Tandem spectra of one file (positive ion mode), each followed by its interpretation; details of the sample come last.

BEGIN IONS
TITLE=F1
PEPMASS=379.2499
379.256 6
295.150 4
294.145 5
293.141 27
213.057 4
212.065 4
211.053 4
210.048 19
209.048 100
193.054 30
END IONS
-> Tentative formulas, best first: C19H39O5S+ 0.20. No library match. RT 0.8 min.

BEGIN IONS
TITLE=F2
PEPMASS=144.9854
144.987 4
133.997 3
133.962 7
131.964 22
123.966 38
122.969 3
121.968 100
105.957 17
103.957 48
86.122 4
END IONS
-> Reads as inorganic or metal-containing ion. RT 11.0 min.

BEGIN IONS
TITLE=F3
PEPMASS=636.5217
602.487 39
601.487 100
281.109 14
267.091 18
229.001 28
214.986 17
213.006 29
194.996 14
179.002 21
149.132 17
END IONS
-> Losses from the precursor: H2O + NH3 to 601.487. Fragments with one fitting formula: 149.132 C11H17+. No confident formula. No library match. RT 10.4 min.

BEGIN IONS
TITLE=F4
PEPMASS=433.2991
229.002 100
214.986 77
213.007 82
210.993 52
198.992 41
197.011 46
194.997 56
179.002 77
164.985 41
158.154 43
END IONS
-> Fragments with one fitting formula: 158.154 C9H20NO+. No confident formula. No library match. RT 1.2 min.

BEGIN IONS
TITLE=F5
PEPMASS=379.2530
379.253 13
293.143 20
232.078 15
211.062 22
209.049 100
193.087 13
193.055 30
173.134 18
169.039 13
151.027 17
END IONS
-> No confident formula. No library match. RT 6.3 min.

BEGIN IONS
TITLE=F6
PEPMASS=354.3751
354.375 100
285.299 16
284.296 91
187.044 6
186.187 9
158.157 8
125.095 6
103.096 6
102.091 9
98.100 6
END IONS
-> Likely formula C23H47NO ([M+H]+, ion C23H48NO+). This scan alone may not settle the call. RT 9.8 min.
Annotated peaks: 102.091 C5H12NO+; 125.095 C8H13O+; 284.296 C18H38NO+ (loss of C5H10); 354.375 precursor
Structure candidates for C23H47NO [M+H]+, most likely first: amylamine-C18:0, CCCCCCCCCCCCCCCCCC(=O)NCCCCC: 0.06; N-(3-methylbutyl)octadecanamide, CCCCCCCCCCCCCCCCCC(=O)NCCC(C)C: 0.05; something else: 0.89

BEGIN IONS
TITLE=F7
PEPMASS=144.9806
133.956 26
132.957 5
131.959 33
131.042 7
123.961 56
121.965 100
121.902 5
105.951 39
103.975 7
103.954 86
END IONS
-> Reads as inorganic or metal-containing ion. RT 12.1 min.

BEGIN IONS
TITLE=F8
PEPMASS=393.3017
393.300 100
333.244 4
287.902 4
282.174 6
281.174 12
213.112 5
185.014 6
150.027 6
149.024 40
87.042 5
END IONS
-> No confident formula. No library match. RT 9.3 min.

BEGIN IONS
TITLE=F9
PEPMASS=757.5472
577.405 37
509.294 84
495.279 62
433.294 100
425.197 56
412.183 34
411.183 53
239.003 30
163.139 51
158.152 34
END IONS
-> No confident formula. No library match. RT 9.9 min.

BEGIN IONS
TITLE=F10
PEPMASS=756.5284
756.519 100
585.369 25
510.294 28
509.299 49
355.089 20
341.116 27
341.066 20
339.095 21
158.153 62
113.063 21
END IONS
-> No confident formula. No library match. RT 10.6 min.

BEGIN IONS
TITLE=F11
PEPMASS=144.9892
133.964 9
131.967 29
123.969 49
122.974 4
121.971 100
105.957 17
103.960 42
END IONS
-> Reads as inorganic or metal-containing ion. RT 14.0 min.

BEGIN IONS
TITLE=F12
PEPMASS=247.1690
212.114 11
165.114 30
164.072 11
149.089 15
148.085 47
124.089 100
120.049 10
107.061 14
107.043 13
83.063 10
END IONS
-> Ion formula C16H23O2+; adduct and structure open. Much of the strong signal is not assigned to this ion. RT 9.6 min.

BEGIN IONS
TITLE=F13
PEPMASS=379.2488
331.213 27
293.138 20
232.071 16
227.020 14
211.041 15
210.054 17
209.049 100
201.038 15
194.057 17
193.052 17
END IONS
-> No confident formula. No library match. RT 5.7 min.

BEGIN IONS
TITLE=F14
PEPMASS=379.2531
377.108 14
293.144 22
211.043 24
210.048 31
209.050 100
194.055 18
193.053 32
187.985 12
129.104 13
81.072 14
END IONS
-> No confident formula. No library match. RT 5.2 min.

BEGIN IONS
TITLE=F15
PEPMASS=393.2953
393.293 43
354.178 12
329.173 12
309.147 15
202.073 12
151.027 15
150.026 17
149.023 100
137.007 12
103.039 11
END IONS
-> Fragments with one fitting formula: 103.039 C4H7O3+. No confident formula. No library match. RT 7.6 min.

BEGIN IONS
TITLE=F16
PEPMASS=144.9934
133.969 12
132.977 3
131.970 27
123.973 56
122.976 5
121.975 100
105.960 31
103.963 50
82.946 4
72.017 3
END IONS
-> Reads as inorganic or metal-containing ion. RT 13.1 min.

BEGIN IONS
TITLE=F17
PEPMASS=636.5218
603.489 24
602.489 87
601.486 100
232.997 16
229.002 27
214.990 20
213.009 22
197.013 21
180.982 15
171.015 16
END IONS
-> Losses from the precursor: H2O + NH3 to 601.486. No confident formula. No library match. RT 7.9 min.

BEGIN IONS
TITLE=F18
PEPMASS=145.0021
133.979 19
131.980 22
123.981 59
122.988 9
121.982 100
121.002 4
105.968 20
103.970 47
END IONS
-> Reads as inorganic or metal-containing ion. RT 13.1 min.

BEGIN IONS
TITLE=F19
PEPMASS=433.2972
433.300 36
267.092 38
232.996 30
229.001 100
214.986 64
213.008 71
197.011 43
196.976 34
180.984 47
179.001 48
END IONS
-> No confident formula. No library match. RT 3.9 min.

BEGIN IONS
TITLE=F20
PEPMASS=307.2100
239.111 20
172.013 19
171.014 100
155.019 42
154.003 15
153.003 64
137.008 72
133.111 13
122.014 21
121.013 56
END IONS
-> No confident formula. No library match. RT 7.6 min.

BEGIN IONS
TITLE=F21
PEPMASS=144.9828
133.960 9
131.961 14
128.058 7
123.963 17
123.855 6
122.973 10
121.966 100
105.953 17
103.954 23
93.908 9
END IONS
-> Reads as inorganic or metal-containing ion. RT 6.2 min.

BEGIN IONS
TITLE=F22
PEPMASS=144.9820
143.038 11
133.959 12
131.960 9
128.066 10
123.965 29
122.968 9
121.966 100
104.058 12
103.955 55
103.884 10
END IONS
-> Reads as inorganic or metal-containing ion. RT 7.2 min.

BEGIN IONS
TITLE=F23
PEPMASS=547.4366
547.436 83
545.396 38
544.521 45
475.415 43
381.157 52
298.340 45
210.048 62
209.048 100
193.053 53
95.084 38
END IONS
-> Best ion formula, uncertain: C34H59O5+. Much of the strong signal is not assigned to this ion. RT 10.5 min.

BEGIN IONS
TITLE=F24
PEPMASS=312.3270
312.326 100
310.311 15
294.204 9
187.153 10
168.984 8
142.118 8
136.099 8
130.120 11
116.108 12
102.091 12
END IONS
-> Best ion formula, uncertain: C20H42NO+. This scan alone may not settle the call. RT 9.2 min.

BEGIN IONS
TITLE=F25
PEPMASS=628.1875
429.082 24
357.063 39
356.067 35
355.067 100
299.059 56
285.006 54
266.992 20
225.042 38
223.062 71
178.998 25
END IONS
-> No confident formula. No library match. RT 9.0 min.

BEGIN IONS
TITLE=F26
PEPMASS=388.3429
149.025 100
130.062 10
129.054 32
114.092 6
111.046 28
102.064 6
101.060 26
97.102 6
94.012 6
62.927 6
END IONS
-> Best ion formula, uncertain: C22H46NO4+. RT 2.5 min.

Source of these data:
Instrument: maXis
Study design: A mixture of 137 standards at equimolar concentration was serially diluted 1:10 from 10 uM to 100 pM to build a calibration curve. Each sample was injected three times in positive mode, with blanks and solvent washes between runs.
Method: maXis, positive mode
Run type: blank
Data set: 137 Standards maXis No Background Positive
Tags: 137 Standards, Calibration Curve
Accession: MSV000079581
